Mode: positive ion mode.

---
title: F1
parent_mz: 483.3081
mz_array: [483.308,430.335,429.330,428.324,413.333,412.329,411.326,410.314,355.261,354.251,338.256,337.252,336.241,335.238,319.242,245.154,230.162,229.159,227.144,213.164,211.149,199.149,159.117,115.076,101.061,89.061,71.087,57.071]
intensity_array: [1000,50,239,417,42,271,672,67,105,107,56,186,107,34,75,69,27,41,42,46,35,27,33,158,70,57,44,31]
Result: C28H44NaO5+; most likely C28H44O5 as [M+Na]+. No structure assigned. Likely class: Steroids and steroid derivatives. This ion alone may not settle the call. RT 944 s.
Peak assignments: 57.071 = C4H9+ | 71.087 = C5H11+ | 101.061 = C5H9O2+ | 115.076 = C6H11O2+ | 159.117 = C12H15+ | 199.149 = C15H19+ | 211.149 = C16H19+ | 213.164 = C16H21+ | 227.144 = C16H19O+ | 229.159 = C16H21O+ | 245.154 = C16H21O2+ | 337.252 = C22H34NaO+ | 355.261 = C22H36NaO2+ | 483.308 = C28H44NaO5+ (precursor)

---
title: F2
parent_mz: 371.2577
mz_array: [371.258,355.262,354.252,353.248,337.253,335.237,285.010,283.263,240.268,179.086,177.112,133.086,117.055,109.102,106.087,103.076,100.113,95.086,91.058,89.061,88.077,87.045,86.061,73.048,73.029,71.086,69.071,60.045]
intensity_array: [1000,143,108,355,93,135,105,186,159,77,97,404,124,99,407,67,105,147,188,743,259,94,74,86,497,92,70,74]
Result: Best ion formula, uncertain: C24H35O3+. RT 1016 s.
Peak assignments: 69.071 = C5H9+ | 71.086 = C5H11+ | 73.029 = C3H5O2+ | 87.045 = C4H7O2+ | 95.086 = C7H11+ | 103.076 = C5H11O2+ | 109.102 = C8H13+ | 117.055 = C5H9O3+ | 179.086 = C14H11+ | 335.237 = C24H31O+ (2 H2O lost) | 353.248 = C24H33O2+ (H2O lost) | 371.258 = C24H35O3+ (precursor)

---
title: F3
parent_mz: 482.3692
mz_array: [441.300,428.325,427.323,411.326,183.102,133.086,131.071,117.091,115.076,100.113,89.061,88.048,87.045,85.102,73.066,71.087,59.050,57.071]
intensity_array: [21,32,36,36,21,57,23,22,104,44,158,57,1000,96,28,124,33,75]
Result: [M+NH4]+ of C24H48O8; a weak lead is CCCCCCCCCCOCCOCCOCCOCCOCCOCCOC(C)=O or something close to it. RT 955 s.
Peak assignments: 57.071 = C4H9+ | 71.087 = C5H11+ | 85.102 = C6H13+ | 87.045 = C4H7O2+ | 89.061 = C4H9O2+ | 115.076 = C6H11O2+ | 133.086 = C6H13O3+
Possible structures for C24H48O8 [M+NH4]+ (probability): 29% CCCCCCCCCCOCCOCCOCCOCCOCCOCCOC(C)=O | 71% something else

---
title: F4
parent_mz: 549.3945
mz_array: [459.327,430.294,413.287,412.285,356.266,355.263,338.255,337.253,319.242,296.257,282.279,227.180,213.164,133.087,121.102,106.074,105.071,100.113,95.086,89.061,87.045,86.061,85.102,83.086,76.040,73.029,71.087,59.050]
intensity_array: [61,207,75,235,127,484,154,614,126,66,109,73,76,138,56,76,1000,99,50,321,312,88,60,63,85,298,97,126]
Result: Fragments with one fitting formula: 133.087 C6H13O3+, 121.102 C9H13+, 105.071 C8H9+, 100.113 C6H14N+, 95.086 C7H11+, 89.061 C4H9O2+, 87.045 C4H7O2+, 86.061 C4H8NO+, 85.102 C6H13+, 83.086 C6H11+, 76.040 C2H6NO2+. Formula: undetermined. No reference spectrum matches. RT 1018 s.

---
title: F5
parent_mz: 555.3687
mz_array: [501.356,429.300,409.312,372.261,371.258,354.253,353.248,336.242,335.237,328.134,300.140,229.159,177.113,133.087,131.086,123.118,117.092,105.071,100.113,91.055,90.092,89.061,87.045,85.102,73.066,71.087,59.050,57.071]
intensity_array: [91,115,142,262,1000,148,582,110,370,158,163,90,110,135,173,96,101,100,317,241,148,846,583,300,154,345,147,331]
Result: Mass differences fit C6H10O4 to 409.312. Fragments with one fitting formula: 133.087 C6H13O3+, 131.086 C10H11+, 123.118 C9H15+, 117.092 C6H13O2+, 105.071 C8H9+, 100.113 C6H14N+, 91.055 C7H7+, 90.092 C4H12NO+, 89.061 C4H9O2+, 87.045 C4H7O2+, 85.102 C6H13+. Formula: undetermined. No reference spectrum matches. RT 947 s.

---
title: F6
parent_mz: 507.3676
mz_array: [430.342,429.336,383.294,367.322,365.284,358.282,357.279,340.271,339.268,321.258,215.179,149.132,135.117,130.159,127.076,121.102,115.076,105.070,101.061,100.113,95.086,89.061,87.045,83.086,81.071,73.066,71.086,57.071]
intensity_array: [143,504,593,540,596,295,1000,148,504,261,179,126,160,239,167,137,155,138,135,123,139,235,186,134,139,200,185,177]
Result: C30H51O6+; most likely C30H50O6 as [M+H]+. No structure assigned. Likely class: Steroids and steroid derivatives. RT 1010 s.
Peak assignments: 57.071 = C4H9+ | 71.086 = C5H11+ | 73.066 = C4H9O+ | 81.071 = C6H9+ | 83.086 = C6H11+ | 87.045 = C4H7O2+ | 95.086 = C7H11+ | 101.061 = C5H9O2+ | 105.070 = C8H9+ | 115.076 = C6H11O2+ | 121.102 = C9H13+ | 127.076 = C7H11O2+ | 135.117 = C10H15+ | 149.132 = C11H17+ | 215.179 = C16H23+ | 357.279 = C24H37O2+ | 367.322 = C23H43O3+ | 429.336 = C28H45O3+ (C2H6O3 lost)

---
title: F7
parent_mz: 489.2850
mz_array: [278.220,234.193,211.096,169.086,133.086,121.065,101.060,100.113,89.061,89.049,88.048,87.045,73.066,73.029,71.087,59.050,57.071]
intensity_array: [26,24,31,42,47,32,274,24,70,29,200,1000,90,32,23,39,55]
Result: Best ion formula, uncertain: C28H41O7+. RT 954 s.
Peak assignments: 57.071 = C4H9+ | 73.066 = C4H9O+ | 87.045 = C4H7O2+ | 101.060 = C5H9O2+ | 169.086 = C9H13O3+

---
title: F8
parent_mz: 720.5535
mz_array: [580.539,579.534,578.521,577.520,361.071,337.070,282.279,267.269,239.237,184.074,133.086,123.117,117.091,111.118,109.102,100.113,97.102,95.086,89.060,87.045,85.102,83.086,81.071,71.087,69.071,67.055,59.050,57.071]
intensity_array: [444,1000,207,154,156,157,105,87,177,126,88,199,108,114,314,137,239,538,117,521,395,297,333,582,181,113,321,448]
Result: The ion is C39H79NO8P+. Likely class: Glycerophospholipids. This scan alone may not settle the call. RT 970 s.
Peak assignments: 57.071 = C4H9+ | 59.050 = C3H7O+ | 67.055 = C5H7+ | 69.071 = C5H9+ | 71.087 = C5H11+ | 81.071 = C6H9+ | 83.086 = C6H11+ | 85.102 = C6H13+ | 87.045 = C4H7O2+ | 95.086 = C7H11+ | 97.102 = C7H13+ | 100.113 = C6H14N+ | 109.102 = C8H13+ | 111.118 = C8H15+ | 117.091 = C6H13O2+ | 123.117 = C9H15+ | 184.074 = C5H15NO4P+ | 239.237 = C16H31O+ | 267.269 = C18H35O+ | 282.279 = C18H36NO+ | 577.520 = C37H69O4+

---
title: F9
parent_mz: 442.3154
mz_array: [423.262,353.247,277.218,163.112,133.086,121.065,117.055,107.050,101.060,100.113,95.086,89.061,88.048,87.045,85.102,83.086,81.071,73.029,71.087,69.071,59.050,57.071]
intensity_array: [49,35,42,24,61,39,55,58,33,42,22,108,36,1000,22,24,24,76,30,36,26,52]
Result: C24H44NO6+; most likely C24H40O6 as [M+NH4]+. No structure assigned. RT 972 s.
Peak assignments: 57.071 = C4H9+ | 73.029 = C3H5O2+ | 87.045 = C4H7O2+ | 107.050 = C7H7O+ | 117.055 = C5H9O3+ | 277.218 = C18H29O2+

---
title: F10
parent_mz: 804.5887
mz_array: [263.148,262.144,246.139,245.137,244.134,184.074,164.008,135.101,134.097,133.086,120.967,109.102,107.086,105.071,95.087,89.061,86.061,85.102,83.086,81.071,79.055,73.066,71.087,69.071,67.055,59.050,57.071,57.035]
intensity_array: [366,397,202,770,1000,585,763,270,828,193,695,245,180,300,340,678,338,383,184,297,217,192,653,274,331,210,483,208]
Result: Best ion formula, uncertain: C45H84NNaO7P+. This ion alone may not settle the call. RT 994 s.
Peak assignments: 57.035 = C3H5O+ | 57.071 = C4H9+ | 59.050 = C3H7O+ | 67.055 = C5H7+ | 69.071 = C5H9+ | 71.087 = C5H11+ | 73.066 = C4H9O+ | 79.055 = C6H7+ | 81.071 = C6H9+ | 83.086 = C6H11+ | 85.102 = C6H13+ | 86.061 = C4H8NO+ | 95.087 = C7H11+ | 105.071 = C8H9+ | 107.086 = C8H11+ | 109.102 = C8H13+ | 134.097 = C9H12N+ | 164.008 = C2H8NNaO4P+ | 244.134 = C15H18NO2+ | 262.144 = C15H20NO3+

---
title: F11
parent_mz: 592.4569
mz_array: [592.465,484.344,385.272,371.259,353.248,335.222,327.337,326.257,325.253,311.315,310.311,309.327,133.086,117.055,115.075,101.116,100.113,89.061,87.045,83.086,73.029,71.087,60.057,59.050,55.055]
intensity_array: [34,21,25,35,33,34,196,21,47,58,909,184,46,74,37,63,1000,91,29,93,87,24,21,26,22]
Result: Fragments with one fitting formula: 117.055 C5H9O3+, 100.113 C6H14N+, 89.061 C4H9O2+, 83.086 C6H11+. Formula: undetermined. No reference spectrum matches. RT 976 s.

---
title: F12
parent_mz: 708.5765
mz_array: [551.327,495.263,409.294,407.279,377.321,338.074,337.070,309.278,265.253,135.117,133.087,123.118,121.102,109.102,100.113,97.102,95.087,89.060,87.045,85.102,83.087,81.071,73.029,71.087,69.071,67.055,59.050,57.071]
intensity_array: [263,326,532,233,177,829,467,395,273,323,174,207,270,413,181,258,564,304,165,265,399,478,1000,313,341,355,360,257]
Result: Best ion formula, uncertain: C42H78NO7+. RT 1016 s.
Peak assignments: 57.071 = C4H9+ | 67.055 = C5H7+ | 69.071 = C5H9+ | 71.087 = C5H11+ | 73.029 = C3H5O2+ | 81.071 = C6H9+ | 83.087 = C6H11+ | 85.102 = C6H13+ | 87.045 = C4H7O2+ | 95.087 = C7H11+ | 97.102 = C7H13+ | 109.102 = C8H13+ | 121.102 = C9H13+ | 123.118 = C9H15+ | 135.117 = C10H15+ | 265.253 = C18H33O+ | 377.321 = C28H41+ | 407.279 = C24H39O5+

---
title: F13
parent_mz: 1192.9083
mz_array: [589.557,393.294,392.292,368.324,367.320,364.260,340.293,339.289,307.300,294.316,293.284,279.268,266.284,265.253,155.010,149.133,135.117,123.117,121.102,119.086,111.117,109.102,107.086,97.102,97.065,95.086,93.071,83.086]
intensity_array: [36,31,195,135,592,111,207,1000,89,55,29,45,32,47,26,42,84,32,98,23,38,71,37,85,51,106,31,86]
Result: Fragments with one fitting formula: 135.117 C10H15+, 121.102 C9H13+, 109.102 C8H13+, 97.102 C7H13+, 97.065 C6H9O+, 95.086 C7H11+, 83.086 C6H11+. Formula: undetermined. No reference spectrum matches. RT 1000 s.

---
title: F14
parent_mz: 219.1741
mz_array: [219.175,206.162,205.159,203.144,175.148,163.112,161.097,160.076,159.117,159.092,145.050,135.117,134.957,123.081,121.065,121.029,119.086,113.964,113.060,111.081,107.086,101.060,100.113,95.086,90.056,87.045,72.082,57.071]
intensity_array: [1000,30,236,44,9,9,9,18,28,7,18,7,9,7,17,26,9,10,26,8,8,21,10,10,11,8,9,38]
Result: The ion is C15H23O+. This scan alone may not settle the call. RT 968 s.
Peak assignments: 57.071 = C4H9+ | 95.086 = C7H11+ | 121.065 = C8H9O+ (C7H14 lost) | 159.117 = C12H15+ (C3H8O lost) | 203.144 = C14H19O+ (CH4 lost) | 205.159 = C14H21O+ (CH2 lost) | 219.175 = C15H23O+ (precursor)
Possible structures (probability): 17% 2,6-di-tert-butyl-4-methoxyphenol, COc1cc(C(C)(C)C)c(O)c(C(C)(C)C)c1 as [M+H-H2O]+ | 8% 3,5-Di-tert-butyl-4-hydroxybenzyl alcohol, CC(C)(C)c1cc(CO)cc(C(C)(C)C)c1O as [M+H-H2O]+ | 3% 3,5-Di-tert-butylbenzaldehyde, CC(C)(C)c1cc(C=O)cc(C(C)(C)C)c1 as [M+H]+ | 72% something else

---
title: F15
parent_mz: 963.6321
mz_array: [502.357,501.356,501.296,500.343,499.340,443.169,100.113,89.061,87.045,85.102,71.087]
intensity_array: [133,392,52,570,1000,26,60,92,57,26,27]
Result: Fragments with one fitting formula: 100.113 C6H14N+, 89.061 C4H9O2+, 87.045 C4H7O2+. Formula: undetermined. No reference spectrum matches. RT 1003 s.

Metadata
Species: Fusarium fujikuroi
Acquired on: Q Exactive
This injection: treatment: conditioned medium of R. solanacearum ΔrmyA mutant (no ralsolamycin); material: culture extract; medium: low-nitrogen ICI medium (6 mM NH4NO3)
Dataset: Fusarium
Keywords: Co-Culture 10% ICI 100% ICI
Repository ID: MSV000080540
